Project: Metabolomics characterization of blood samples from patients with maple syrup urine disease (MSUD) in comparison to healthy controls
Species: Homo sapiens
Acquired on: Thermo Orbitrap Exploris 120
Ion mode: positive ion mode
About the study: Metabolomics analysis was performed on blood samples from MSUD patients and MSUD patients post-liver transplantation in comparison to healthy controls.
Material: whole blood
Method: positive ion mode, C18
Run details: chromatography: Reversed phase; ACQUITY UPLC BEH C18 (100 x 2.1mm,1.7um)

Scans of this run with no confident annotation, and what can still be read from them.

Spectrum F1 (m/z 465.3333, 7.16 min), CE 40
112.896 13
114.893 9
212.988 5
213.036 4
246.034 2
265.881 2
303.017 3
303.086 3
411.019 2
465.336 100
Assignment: Ion formula C26H50KO4+; adduct and structure open. This ion alone may not settle the call.

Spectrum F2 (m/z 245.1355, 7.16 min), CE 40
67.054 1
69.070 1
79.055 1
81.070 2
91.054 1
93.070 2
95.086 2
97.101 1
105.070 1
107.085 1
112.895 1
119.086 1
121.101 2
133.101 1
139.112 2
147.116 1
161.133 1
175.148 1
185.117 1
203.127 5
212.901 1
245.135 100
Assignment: Low-mass fragments fit 161.133 C12H17+, 121.101 C9H13+, 119.086 C9H11+, 105.070 C8H9+, 95.086 C7H11+, 93.070 C7H9+, 91.054 C7H7+, 81.070 C6H9+, 79.055 C6H7+, 69.070 C5H9+, 67.054 C5H7+. Often a marker: 91.054 (benzyl or tropylium); isomers are possible. Tentative formulas, best first: C10H22NaO5+, score 0.23. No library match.

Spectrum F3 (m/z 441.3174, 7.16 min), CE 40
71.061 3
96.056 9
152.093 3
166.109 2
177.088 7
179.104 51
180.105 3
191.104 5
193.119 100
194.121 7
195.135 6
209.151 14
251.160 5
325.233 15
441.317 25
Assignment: Low-mass fragments fit 96.056 C4H6N3+. Tentative formulas, best first: C21H41N6O4+, score 0.12. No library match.
